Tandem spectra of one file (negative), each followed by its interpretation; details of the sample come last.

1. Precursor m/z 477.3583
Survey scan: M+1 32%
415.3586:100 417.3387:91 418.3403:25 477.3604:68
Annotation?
Tentative composition C29H49O5-. Likely class: Steroids and steroid derivatives. (p = 0.87). RT 546 s.
Annotated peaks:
- 415.3586 C28H47O2- (CH2O3 lost)
- 417.3387 C27H45O3- (C2H4O2 lost)
- 477.3604 C29H49O5- precursor

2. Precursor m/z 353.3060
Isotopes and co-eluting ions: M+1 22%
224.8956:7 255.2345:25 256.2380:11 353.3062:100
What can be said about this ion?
Ion formula C22H41O3-; adduct and structure open. This scan alone may not settle the call. RT 555 s.

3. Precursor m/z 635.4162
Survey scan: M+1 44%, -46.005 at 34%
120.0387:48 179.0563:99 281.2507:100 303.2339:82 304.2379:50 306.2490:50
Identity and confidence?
Tentative composition C36H59O9-. This scan alone may not settle the call. RT 555 s.

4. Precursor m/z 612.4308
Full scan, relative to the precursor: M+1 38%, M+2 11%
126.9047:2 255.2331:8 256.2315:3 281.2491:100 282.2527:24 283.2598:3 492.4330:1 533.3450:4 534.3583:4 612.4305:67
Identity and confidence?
Tentative composition C32H63NNaO6S-. Another ion of the same compound would help confirm this. (p = 0.56). RT 558 s.
Annotated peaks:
- 255.2331 C16H31O2-
- 281.2491 C18H33O2-
- 612.4305 C32H63NNaO6S- precursor

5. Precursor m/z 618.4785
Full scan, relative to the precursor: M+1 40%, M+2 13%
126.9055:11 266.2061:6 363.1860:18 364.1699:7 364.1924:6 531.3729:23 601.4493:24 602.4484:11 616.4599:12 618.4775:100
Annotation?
Ranked ion formulas (unconfirmed): C34H68NO6S- 0.45. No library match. RT 561 s.

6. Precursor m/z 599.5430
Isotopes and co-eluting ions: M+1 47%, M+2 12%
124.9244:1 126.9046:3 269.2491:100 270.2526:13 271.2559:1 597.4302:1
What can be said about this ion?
Ranked ion formulas (unconfirmed): C40H71O3- 0.41. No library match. RT 564 s.

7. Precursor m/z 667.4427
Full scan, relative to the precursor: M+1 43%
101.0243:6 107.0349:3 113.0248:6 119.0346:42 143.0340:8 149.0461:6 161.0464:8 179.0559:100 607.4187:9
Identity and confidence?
Tentative composition C37H63O10-. (p = 0.85). RT 568 s.
Annotated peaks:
- 101.0243 C4H5O3-
- 113.0248 C5H5O3-
- 119.0346 C4H7O4-
- 149.0461 C5H9O5-
- 161.0464 C6H9O5-
- 179.0559 C6H11O6-

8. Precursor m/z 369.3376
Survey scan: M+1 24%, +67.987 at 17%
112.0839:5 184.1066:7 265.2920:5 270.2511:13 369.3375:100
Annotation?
Ion formula C23H45O3-; adduct and structure open. RT 568 s.

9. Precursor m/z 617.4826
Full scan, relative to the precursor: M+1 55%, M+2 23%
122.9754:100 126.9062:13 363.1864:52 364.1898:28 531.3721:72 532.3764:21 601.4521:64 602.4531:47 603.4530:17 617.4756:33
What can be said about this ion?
Ranked ion formulas (unconfirmed): C35H69O6S- 0.08. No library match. RT 568 s.

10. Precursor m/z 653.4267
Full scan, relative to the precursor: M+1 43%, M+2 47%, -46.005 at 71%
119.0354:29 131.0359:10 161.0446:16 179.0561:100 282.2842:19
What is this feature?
Tentative composition C36H61O10-. (p = 0.85). RT 568 s.
Annotated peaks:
- 119.0354 C4H7O4-
- 131.0359 C5H7O4-
- 161.0446 C6H9O5-
- 179.0561 C6H11O6-

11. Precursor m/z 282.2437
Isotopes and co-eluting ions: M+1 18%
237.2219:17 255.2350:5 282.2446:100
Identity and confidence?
Tentative composition C17H32NO2-. This scan alone may not settle the call. (p = 0.82). RT 573 s.
Annotated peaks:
- 237.2219 C16H29O- (CH3NO lost)
- 282.2446 C17H32NO2- precursor

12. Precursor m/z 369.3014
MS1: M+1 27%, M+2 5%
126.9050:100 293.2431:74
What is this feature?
Ion formula C22H41O4-; adduct and structure open. This scan alone may not settle the call. Some main peaks are unassigned, so the spectrum may be mixed. RT 587 s.

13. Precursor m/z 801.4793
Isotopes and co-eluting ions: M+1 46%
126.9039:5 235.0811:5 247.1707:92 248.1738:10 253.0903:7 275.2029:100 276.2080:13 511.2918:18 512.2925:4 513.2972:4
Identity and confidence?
A weak lead: SQDG 31:0, C40H76O12S, [M+Na-2H]-. Another ion of the same compound would help confirm this. (p = 0.54). RT 597 s.
Annotated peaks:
- 247.1707 C16H23O2-
- 253.0903 C13H17O3S-
- 275.2029 C18H27O2-

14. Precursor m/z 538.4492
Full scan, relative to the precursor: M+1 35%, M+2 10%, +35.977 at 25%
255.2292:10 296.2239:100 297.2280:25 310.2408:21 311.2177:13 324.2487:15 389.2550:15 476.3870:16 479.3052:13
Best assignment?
Tentative composition C32H60NO5-. This scan alone may not settle the call. (p = 0.70). RT 612 s.
Annotated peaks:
- 296.2239 C17H30NO3-
- 476.3870 C30H52O4-•
Possible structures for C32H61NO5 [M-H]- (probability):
- 2-(8-pentadecanoyloxypentadecanoylamino)acetic acid, CCCCCCCCCCCCCCC(=O)OC(CCCCCCC)CCCCCCC(=O)NCC(=O)O (14%)
- not listed (86%)

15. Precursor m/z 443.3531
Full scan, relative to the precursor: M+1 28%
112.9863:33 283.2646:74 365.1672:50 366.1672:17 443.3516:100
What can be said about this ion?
Ion formula C29H47O3-; adduct and structure open. This scan alone may not settle the call. RT 625 s.

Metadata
Organism: Asparagopsis taxiformis
MS platform: Bruker timsTOF
Preparation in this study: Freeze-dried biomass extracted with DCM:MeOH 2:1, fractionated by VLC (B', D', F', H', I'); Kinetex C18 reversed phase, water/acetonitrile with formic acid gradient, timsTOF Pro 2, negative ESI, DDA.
This injection: material: gametophyte thalli; time: Spring; sampling year: 2022; month: 4
Dataset: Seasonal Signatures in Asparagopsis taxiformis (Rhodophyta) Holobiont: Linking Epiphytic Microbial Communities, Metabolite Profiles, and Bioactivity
